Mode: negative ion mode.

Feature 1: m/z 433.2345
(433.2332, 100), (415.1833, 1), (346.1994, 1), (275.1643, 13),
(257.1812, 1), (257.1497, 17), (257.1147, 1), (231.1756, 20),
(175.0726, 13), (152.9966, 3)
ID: Ion C23H33N2O6-, likely [M-H]- of C23H34N2O6; structure open.

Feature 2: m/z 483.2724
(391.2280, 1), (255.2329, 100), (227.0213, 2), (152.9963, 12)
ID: A weak lead: LPG 16:0, C22H45O9P, [M-H]-. (p = 0.52).
Peak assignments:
152.9963 C3H6O5P-
255.2329 C16H31O2-

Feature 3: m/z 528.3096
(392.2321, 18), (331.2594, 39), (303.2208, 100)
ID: Likely the lipid LPE 22:4 (C27H48NO7P, [M-H]-). (p = 0.73).
Peak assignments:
303.2208 C19H29NO2-•

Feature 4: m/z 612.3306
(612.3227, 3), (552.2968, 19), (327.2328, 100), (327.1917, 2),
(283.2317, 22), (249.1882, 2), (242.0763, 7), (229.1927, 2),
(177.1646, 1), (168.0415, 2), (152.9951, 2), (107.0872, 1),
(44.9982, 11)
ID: A weak lead: LPC 22:6, C30H50NO7P, [M+HCOO]-. (p = 0.70).
Peak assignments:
44.9982 CHO2-
283.2317 C20H29N-•
327.2328 C22H31O2-

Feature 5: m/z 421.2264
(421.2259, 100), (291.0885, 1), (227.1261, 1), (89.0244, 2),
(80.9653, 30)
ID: [M-H]- of C20H38O7S; best candidate, uncertain: Docusate, CCCCC(CC)COC(=O)CC(C(=O)OCC(CC)CCCC)S(=O)(=O)O. Likely class: Fatty Acyls. (p = 0.52).
Peak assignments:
80.9653 HO3S-
89.0244 C3H5O3-
421.2259 C20H37O7S- precursor
Chance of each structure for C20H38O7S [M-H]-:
Docusate, CCCCC(CC)COC(=O)CC(C(=O)OCC(CC)CCCC)S(=O)(=O)O 52%
CC(COC(=O)CC(C(=O)OCC(C)CC(C)(C)C)S(=O)(=O)O)CC(C)(C)C 9%
1,4-dioctoxy-1,4-dioxobutane-2-sulfonic acid, CCCCCCCCOC(=O)CC(C(=O)OCCCCCCCC)S(=O)(=O)O 7%
CC(C)CCCC(C)OC(=O)CC(C(=O)OC(C)CCCC(C)C)S(=O)(=O)O 4%
1,4-di(octan-4-yloxy)-1,4-dioxobutane-2-sulfonic acid, CCCCC(CCC)OC(=O)CC(C(=O)OC(CCC)CCCC)S(=O)(=O)O 4%
other 24%

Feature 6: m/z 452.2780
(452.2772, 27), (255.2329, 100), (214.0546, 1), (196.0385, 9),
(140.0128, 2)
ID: Likely the lipid LPE 16:0 (C21H44NO7P, [M-H]-). (p = 0.78).
Peak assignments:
196.0385 C5H11NO5P-
255.2329 C16H31O2-
452.2772 C21H43NO7P- precursor

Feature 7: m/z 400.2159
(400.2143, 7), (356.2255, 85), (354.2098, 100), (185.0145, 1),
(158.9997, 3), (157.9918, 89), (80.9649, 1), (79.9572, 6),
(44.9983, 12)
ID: Precursor loses CO2 to 356.2255, CH2O2 to 354.2098. Formula candidates: C20H34NO5S- (97% of fragment height). If C20H34NO5S-: assigned ions: 356.2255 C19H34NO3S-, 354.2098 C19H32NO3S-, 157.9918 C5H4NO3S-, 44.9983 CHO2-.

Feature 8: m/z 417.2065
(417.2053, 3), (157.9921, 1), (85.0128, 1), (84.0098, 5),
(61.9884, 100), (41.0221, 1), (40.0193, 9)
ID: Formula candidates: C19H33N2O6S- (88% of fragment height). If C19H33N2O6S-: assigned ions: 84.0098 C3H2NO2-, 40.0193 C2H2N-.

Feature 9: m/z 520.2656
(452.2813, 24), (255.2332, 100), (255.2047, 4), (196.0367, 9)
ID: A weak lead: LPE 16:0, C21H44NO7P, [M-H+HCOONa]-. This ion alone may not settle the call. (p = 0.69).
Peak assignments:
196.0367 C3H12NNaO5P-
255.2332 C16H31O2-

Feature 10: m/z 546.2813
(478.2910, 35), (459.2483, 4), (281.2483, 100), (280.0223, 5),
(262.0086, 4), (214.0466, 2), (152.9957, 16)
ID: A weak lead: LPE 18:1, C23H46NO7P, [M-H+HCOONa]-. This ion alone may not settle the call. (p = 0.50).
Peak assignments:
281.2483 C18H33O2-

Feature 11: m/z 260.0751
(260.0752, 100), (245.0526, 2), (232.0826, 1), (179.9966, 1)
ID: Tentative composition C14H14NO2S-.

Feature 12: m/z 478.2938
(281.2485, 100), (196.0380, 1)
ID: A weak lead: LPE 18:1, C23H46NO7P, [M-H]-. (p = 0.56).
Peak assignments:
281.2485 C18H33O2-

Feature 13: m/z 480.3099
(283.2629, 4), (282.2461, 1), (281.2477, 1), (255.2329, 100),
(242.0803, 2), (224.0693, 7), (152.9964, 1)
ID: Ion C23H47NO7P-, likely [M-H]- of C23H48NO7P; structure open. Likely class: Glycerophospholipids. (p = 0.99).
Peak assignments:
224.0693 C7H15NO5P-
255.2329 C16H31O2-
Chance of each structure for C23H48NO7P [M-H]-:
CCCCCCCCCCCCCCCC(=O)OCC(O)COP(=O)(O)OCCN(C)C 30%
other 70%

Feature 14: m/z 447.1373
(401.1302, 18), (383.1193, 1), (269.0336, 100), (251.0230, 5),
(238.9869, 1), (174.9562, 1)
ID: Formula candidates: C16H23N4O11- (89% of fragment height).

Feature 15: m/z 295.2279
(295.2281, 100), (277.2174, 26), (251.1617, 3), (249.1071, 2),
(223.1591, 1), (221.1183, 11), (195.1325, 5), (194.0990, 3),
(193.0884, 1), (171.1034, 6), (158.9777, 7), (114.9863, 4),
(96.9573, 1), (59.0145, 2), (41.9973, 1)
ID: A weak lead: FA 18:2;O, C18H32O3, [M-H]-.

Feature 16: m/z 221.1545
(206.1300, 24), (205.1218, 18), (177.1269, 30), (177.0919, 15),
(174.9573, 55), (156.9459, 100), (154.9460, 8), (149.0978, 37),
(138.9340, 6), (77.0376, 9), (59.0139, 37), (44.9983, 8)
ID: Tentative composition C14H21O2-.

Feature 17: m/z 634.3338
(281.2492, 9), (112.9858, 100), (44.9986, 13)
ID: Tentative composition C28H54NNaO11P-. This ion alone may not settle the call. (p = 0.88).
Peak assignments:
44.9986 CHO2-
112.9858 C2H2NaO4-
281.2492 C18H33O2-

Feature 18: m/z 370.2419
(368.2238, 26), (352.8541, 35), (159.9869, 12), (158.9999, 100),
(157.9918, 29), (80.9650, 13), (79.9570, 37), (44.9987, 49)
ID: Formula candidates: C20H36NO3S- (76% of fragment height). The first would be C20H37NO3S as [M-H]-. If C20H36NO3S-: peaks explained: 157.9918 C5H4NO3S-, 80.9650 HO3S-, 44.9987 CHO2-.

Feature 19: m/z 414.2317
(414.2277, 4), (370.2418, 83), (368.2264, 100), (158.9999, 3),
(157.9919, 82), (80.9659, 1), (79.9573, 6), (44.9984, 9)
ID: Precursor loses CO2 to 370.2418, CH2O2 to 368.2264. Formula candidates: C21H36NO5S- (97% of fragment height). If C21H36NO5S-: main product ions: 370.2418 C20H36NO3S-, 368.2264 C20H34NO3S-, 157.9919 C5H4NO3S-, 44.9984 CHO2-.

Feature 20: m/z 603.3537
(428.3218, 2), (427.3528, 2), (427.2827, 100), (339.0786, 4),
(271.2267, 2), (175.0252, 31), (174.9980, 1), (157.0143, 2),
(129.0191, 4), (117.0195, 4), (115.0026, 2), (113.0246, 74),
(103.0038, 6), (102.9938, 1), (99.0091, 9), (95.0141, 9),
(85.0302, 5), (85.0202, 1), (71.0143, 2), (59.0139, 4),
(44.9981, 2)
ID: Low-mass fragments fit 113.0246 C5H5O3-, 103.0038 C3H3O4-, 99.0091 C4H3O3-, 95.0141 C5H3O2-. Possible markers: 113.0246 (hexuronic acid or hexose fragment).

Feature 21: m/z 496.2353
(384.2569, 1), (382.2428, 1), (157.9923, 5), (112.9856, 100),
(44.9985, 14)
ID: Ion C23H37F3NO5S-, likely [M+CF3COO]- of C21H37NO3S; structure open. This ion alone may not settle the call. (p = 0.72).
Peak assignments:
44.9985 CHO2-
112.9856 C2F3O2-

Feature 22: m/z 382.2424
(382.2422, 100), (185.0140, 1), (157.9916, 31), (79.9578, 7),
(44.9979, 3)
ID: Ion C21H36NO3S-, likely [M-H]- of C21H37NO3S; structure open. (p = 0.77).
Peak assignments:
44.9979 CHO2-
157.9916 C5H4NO3S-
382.2422 C21H36NO3S- precursor
Chance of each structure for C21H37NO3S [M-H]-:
1-hexadecylpyridin-1-ium-2-sulfonate, CCCCCCCCCCCCCCCC[n+]1ccccc1S(=O)(=O)[O-] 12%
other 88%
